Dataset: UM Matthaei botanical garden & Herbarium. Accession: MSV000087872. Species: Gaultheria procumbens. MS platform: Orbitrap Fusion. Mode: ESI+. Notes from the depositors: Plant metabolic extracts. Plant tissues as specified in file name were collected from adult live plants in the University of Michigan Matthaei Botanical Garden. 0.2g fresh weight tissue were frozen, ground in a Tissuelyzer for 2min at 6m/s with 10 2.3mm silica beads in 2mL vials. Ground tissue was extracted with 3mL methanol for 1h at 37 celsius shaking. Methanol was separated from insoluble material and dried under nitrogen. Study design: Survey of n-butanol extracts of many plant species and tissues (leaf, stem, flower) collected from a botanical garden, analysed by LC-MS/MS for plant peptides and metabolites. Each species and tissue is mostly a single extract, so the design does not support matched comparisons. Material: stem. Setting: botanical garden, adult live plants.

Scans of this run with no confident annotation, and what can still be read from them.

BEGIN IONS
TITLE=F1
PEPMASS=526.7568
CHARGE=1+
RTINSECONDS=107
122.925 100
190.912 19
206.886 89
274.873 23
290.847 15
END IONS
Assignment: Reads as inorganic or metal-containing ion.

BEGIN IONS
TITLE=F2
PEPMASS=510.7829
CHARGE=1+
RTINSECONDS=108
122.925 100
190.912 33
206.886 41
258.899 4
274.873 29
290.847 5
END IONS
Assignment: Reads as inorganic or metal-containing ion.

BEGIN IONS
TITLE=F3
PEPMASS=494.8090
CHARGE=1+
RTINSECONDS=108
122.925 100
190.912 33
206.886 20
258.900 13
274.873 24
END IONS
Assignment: Reads as inorganic or metal-containing ion.

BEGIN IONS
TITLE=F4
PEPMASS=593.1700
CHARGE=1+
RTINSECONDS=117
299.074 5 C11H16NaO8+
305.070 1
315.048 2
316.050 2
317.047 11 C10H14NaO10+
317.084 77 C11H18NaO9+
374.082 1
431.115 2
593.169 100 precursor
END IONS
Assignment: Best ion formula, uncertain: C22H34NaO17+.

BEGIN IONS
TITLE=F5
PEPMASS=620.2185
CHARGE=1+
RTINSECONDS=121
82.920 2
97.029 3
99.997 2
113.871 1
115.039 13 C5H7O3+
147.044 41 C9H7O2+
165.055 9 C9H9O3+
198.125 1
279.086 100 C14H15O6+
334.757 2
334.791 2
441.138 17 C20H25O11+
545.890 2
593.747 2
END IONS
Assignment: C26H38NO16+; most likely C26H34O16 as [M+NH4]+. No structure assigned.

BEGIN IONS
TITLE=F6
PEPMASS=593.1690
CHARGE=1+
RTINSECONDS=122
299.074 10 C11H16NaO8+
317.084 100 C11H18NaO9+
324.360 2
355.071 2
519.060 2
530.961 2
534.483 2
582.410 2
593.170 18 precursor
END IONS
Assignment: Best ion formula, uncertain: C22H34NaO17+.

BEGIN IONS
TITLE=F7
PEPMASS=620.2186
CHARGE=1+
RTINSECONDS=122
82.930 2
97.029 2
115.039 12 C5H7O3+
147.044 38 C9H7O2+
165.055 11 C9H9O3+
278.917 2
279.086 100 C14H15O6+
309.098 3
318.137 2
334.744 3
334.779 4
334.816 3
439.406 2
441.139 21 C20H25O11+
END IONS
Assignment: C26H38NO16+; most likely C26H34O16 as [M+NH4]+. No structure assigned.

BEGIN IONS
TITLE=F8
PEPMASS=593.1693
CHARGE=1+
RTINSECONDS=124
90.929 2
165.834 2
299.075 11
317.047 5 C10H14NaO10+
317.084 100 C11H18NaO9+
334.755 4
334.791 4
593.169 12 precursor
END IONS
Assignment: Best ion formula, uncertain: C22H34NaO17+.

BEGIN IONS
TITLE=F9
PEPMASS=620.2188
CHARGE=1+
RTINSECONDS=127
82.911 4
115.039 7 C5H7O3+
147.044 52 C9H7O2+
165.055 7 C9H9O3+
171.037 4
279.086 100 C14H15O6+
324.995 4
334.735 12
334.776 6
378.268 4
441.137 19
END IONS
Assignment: C26H38NO16+; most likely C26H34O16 as [M+NH4]+. No structure assigned.

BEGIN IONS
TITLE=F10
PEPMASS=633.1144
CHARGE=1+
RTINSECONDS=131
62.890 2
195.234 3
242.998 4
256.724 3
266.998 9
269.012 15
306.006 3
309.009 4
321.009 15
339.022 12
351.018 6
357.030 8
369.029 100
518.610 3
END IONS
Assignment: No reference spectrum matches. Formula candidates: C31H27ClNaO11+, score 0.08.

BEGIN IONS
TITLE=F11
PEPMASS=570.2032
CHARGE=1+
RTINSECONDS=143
97.029 6 C5H5O2+
115.039 100 C5H7O3+
127.039 8 C6H7O3+
133.050 36 C5H9O4+
145.050 11 C6H9O4+
145.881 3
181.945 3
259.081 25 C11H15O7+
277.092 49 C11H17O8+
334.729 3
334.766 11
423.842 3
444.324 3
464.902 3
END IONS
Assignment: C22H36NO16+; most likely C22H32O16 as [M+NH4]+. No structure assigned.
Chance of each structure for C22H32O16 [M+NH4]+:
  O=C1CCC(=O)OCC2OC(OCC(=O)CCC(=O)OCC3OC(OC1)C(O)C(O)C3O)C(O)C(O)C2O: 0.24
  other: 0.76

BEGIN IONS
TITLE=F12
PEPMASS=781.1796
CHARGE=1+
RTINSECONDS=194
251.252 5
317.047 6 C10H14NaO10+
317.084 100 C11H18NaO9+
487.085 14 C21H20NaO12+
619.121 26
781.178 29 precursor
END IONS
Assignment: [M+Na]+ of C32H38O21; a weak lead is O=c1c(OC2OC(CO)C(O)C(O)C2OC2OCC(O)C(O)C2O)c(-c2ccc(O)c(O)c2)oc2cc(OC3OC(CO)C(O)C(O)C3O)cc(O)c12 or something close to it.
Chance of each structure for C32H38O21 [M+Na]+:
  O=c1c(OC2OC(CO)C(O)C(O)C2OC2OCC(O)C(O)C2O)c(-c2ccc(O)c(O)c2)oc2cc(OC3OC(CO)C(O)C(O)C3O)cc(O)c12: 0.09
  Peltatoside 7-O-beta-glucopyranoside, O=c1c(OC2OC(COC3OCC(O)C(O)C3O)C(O)C(O)C2O)c(-c2ccc(O)c(O)c2)oc2cc(OC3OC(CO)C(O)C(O)C3O)cc(O)c12: 0.03
  other: 0.88

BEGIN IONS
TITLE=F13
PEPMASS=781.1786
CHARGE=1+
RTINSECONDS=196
110.055 3
144.910 2
185.042 4
219.979 2
317.084 100 C11H18NaO9+
326.076 2
487.085 9
619.126 29 C26H28NaO16+
747.442 3
781.179 50 precursor
END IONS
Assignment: [M+Na]+ of C32H38O21; a weak lead is O=c1c(OC2OC(CO)C(O)C(O)C2OC2OCC(O)C(O)C2O)c(-c2ccc(O)c(O)c2)oc2cc(OC3OC(CO)C(O)C(O)C3O)cc(O)c12 or something close to it.
Chance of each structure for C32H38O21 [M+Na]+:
  O=c1c(OC2OC(CO)C(O)C(O)C2OC2OCC(O)C(O)C2O)c(-c2ccc(O)c(O)c2)oc2cc(OC3OC(CO)C(O)C(O)C3O)cc(O)c12: 0.09
  Peltatoside 7-O-beta-glucopyranoside, O=c1c(OC2OC(COC3OCC(O)C(O)C3O)C(O)C(O)C2O)c(-c2ccc(O)c(O)c2)oc2cc(OC3OC(CO)C(O)C(O)C3O)cc(O)c12: 0.03
  other: 0.88

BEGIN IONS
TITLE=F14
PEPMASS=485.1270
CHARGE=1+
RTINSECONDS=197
104.937 2
152.839 2
161.190 2
203.052 6 C6H12NaO6+
305.063 63 C13H14NaO7+
323.074 59 C13H16NaO8+
334.787 7
476.831 3
485.126 100 precursor
END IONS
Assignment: Likely O=C(OCC1OC(OC2(CO)OC(CO)C(O)C2O)C(O)C(O)C1O)c1ccc(O)cc1 or a close isomer (C19H26O13, [M+Na]+).
Chance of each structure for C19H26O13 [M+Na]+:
  O=C(OC1C(OC2(CO)OC(CO)C(O)C2O)OC(CO)C(O)C1O)c1ccc(O)cc1: 0.04
  O=C(OC1C(CO)OC(CO)(OC2OC(CO)C(O)C(O)C2O)C1O)c1ccc(O)cc1: 0.04
  O=C(OCC1OC(OC2(CO)OC(CO)C(O)C2O)C(O)C(O)C1O)c1ccc(O)cc1: 0.04
  other: 0.88

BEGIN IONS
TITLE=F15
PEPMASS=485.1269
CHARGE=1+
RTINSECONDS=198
50.005 1
82.911 1
112.144 1
126.916 1
147.145 1
203.052 7 C6H12NaO6+
305.063 59 C13H14NaO7+
323.074 54 C13H16NaO8+
334.710 4
423.151 2
485.126 100 precursor
END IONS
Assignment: Likely O=C(OCC1OC(OC2(CO)OC(CO)C(O)C2O)C(O)C(O)C1O)c1ccc(O)cc1 or a close isomer (C19H26O13, [M+Na]+).
Chance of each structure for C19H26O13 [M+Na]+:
  O=C(OC1C(OC2(CO)OC(CO)C(O)C2O)OC(CO)C(O)C1O)c1ccc(O)cc1: 0.04
  O=C(OC1C(CO)OC(CO)(OC2OC(CO)C(O)C(O)C2O)C1O)c1ccc(O)cc1: 0.04
  O=C(OCC1OC(OC2(CO)OC(CO)C(O)C2O)C(O)C(O)C1O)c1ccc(O)cc1: 0.04
  other: 0.88

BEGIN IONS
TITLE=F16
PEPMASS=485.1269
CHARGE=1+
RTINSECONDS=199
82.921 1
203.053 3 C6H12NaO6+
245.884 2
305.063 60 C13H14NaO7+
323.074 55 C13H16NaO8+
333.824 1
334.169 1
334.772 3
334.810 2
334.889 2
485.127 100 precursor
END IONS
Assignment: Likely O=C(OCC1OC(OC2(CO)OC(CO)C(O)C2O)C(O)C(O)C1O)c1ccc(O)cc1 or a close isomer (C19H26O13, [M+Na]+).
Chance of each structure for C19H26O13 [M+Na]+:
  O=C(OC1C(OC2(CO)OC(CO)C(O)C2O)OC(CO)C(O)C1O)c1ccc(O)cc1: 0.04
  O=C(OC1C(CO)OC(CO)(OC2OC(CO)C(O)C(O)C2O)C1O)c1ccc(O)cc1: 0.04
  O=C(OCC1OC(OC2(CO)OC(CO)C(O)C2O)C(O)C(O)C1O)c1ccc(O)cc1: 0.04
  other: 0.88

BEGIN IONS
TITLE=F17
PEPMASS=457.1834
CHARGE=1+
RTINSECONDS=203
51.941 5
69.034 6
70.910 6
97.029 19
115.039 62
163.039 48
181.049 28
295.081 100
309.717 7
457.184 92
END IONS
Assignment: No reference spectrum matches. Formula: undetermined. By mass alone: 115.039 C5H7O3+, 97.029 C5H5O2+, 69.034 C4H5O+.

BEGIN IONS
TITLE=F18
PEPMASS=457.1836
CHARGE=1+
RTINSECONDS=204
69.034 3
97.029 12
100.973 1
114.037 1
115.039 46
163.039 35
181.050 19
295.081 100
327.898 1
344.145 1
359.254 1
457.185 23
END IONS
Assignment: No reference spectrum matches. Formula candidates: C23H30NaO8+, score 0.52; C25H29O8+, score 0.20. If right, neutral C23H30O8, [M+Na]+. Assuming C23H30NaO8+: fragment formulas: 295.081 C14H15O7+, 181.050 C9H9O4+, 163.039 C9H7O3+, 115.039 C5H7O3+, 97.029 C5H5O2+.

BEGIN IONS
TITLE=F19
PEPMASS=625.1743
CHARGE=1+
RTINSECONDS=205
52.953 2
72.082 3
122.128 3
295.963 3
299.074 57 C11H16NaO8+
463.120 17 C20H24NaO11+
625.174 100 precursor
END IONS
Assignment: Best ion formula, uncertain: C26H34NaO16+.

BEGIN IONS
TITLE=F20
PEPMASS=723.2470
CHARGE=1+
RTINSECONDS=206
131.049 7 C9H7O+
163.076 6 C10H11O2+
183.217 2
184.181 2
185.057 7 C10H10NaO2+
381.114 12
383.150 3 C22H23O6+
507.814 2
543.184 10 C26H32NaO11+
545.196 14
561.194 9 C26H34NaO12+
723.247 100 precursor
END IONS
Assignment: C32H44NaO17+; most likely C32H44O17 as [M+Na]+. No structure assigned.

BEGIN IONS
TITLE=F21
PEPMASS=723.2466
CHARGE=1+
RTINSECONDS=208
53.065 3
57.088 3
131.049 11 C9H7O+
185.057 8 C10H10NaO2+
217.140 4
381.118 8 C18H21O9+
383.145 6 C20H24NaO6+
543.184 15 C26H32NaO11+
545.198 12 C26H34NaO11+
561.193 17 C26H34NaO12+
609.929 5
723.248 100 precursor
END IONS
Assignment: C32H44NaO17+; most likely C32H44O17 as [M+Na]+. No structure assigned.

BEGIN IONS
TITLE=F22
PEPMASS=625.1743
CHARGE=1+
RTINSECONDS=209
54.921 3
55.921 3
72.011 3
170.177 4
299.074 40 C11H16NaO8+
427.919 4
463.119 18 C20H24NaO11+
625.174 100 precursor
END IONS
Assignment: Best ion formula, uncertain: C26H34NaO16+.

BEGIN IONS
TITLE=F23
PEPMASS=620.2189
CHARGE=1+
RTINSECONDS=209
54.992 3
82.931 4
115.040 4 C5H7O3+
147.044 68 C9H7O2+
279.087 100 C14H15O6+
334.748 13
334.787 5
357.172 5
549.720 5
END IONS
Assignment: C26H38NO16+; most likely C26H34O16 as [M+NH4]+. No structure assigned.

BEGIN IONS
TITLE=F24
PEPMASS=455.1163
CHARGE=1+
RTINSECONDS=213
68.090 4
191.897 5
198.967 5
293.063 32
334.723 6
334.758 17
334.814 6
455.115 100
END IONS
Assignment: Best ion formula, uncertain: C18H24NaO12+.

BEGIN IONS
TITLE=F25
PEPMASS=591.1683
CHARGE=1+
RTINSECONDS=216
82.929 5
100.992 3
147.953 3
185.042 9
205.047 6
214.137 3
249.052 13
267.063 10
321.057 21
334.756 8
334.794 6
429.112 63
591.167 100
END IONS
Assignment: Best ion formula, uncertain: C26H32NaO14+. This scan alone may not settle the call.

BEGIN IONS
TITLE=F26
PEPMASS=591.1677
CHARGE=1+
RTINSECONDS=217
82.922 2
120.098 1
185.041 7 C6H10NaO5+
249.052 16 C14H10NaO3+
267.062 10 C14H12NaO4+
311.228 2
321.058 16 C13H14NaO8+
334.736 4
334.778 4
385.124 2
429.058 3
429.114 68 C20H22NaO9+
591.166 100 precursor
END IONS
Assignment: [M+Na]+ of C26H32O14; a weak lead is O=C(OCc1ccccc1)c1c(OC2OC(CO)C(O)C(O)C2O)cccc1OC1OC(CO)C(O)C(O)C1O or something close to it. Likely class: Organooxygen compounds.
Chance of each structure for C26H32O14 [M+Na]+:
  O=C(OCc1ccccc1)c1c(OC2OC(CO)C(O)C(O)C2O)cccc1OC1OC(CO)C(O)C(O)C1O: 0.12
  O=C(OCc1ccccc1)c1cccc(OC2OC(CO)C(O)C(O)C2O)c1OC1OC(CO)C(O)C(O)C1O: 0.11
  other: 0.77

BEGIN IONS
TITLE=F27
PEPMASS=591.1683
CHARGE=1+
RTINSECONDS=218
205.048 23 C9H10NaO4+
267.063 27 C14H12NaO4+
321.056 35
429.114 100 C20H22NaO9+
429.157 75
472.778 20
END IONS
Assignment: Best ion formula, uncertain: C26H32NaO14+.
Chance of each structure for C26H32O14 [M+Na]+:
  Mulberroside A, OCC1OC(Oc2cc(O)cc(C=Cc3ccc(OC4OC(CO)C(O)C(O)C4O)cc3O)c2)C(O)C(O)C1O: 0.13
  OCC1OC(Oc2cc(O)cc(C=Cc3ccc(O)cc3)c2OC2OC(CO)C(O)C(O)C2O)C(O)C(O)C1O: 0.05
  other: 0.82

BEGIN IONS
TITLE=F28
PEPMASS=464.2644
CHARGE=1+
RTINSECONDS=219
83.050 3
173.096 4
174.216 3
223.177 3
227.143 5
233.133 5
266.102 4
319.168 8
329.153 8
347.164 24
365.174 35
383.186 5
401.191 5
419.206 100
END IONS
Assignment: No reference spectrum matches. Formula candidates: C25H38NO7+, score 0.70. Assuming C25H38NO7+: fragment formulas: 419.206 C23H31O7+, 383.186 C23H27O5+, 365.174 C23H25O4+, 347.164 C23H23O3+, 319.168 C22H23O2+, 233.133 C18H17+, 227.143 C16H19O+. Precursor loses C2H7N to 419.206.

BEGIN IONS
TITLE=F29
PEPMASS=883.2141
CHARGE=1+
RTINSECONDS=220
78.069 3
124.079 3
127.039 18 C6H7O3+
131.150 2
233.904 3
252.033 3
301.035 5 C15H9O7+
302.043 3
377.721 3
427.066 100 C21H15O10+
589.119 16 C27H25O15+
718.134 3
END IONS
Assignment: Best ion formula, uncertain: C38H43O24+.
